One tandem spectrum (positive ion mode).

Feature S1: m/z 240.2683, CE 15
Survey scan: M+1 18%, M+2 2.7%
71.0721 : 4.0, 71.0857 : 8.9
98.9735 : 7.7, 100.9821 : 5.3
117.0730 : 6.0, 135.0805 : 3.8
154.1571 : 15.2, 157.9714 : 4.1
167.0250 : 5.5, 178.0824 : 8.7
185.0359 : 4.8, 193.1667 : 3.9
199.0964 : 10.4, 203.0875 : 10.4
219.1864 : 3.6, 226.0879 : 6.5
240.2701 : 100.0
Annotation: Best ion formula, uncertain: C16H34N+. Possibly formed in the source. Observed at 22.4 min.

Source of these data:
Mass spectrometer: Waters SYNAPT G2-S
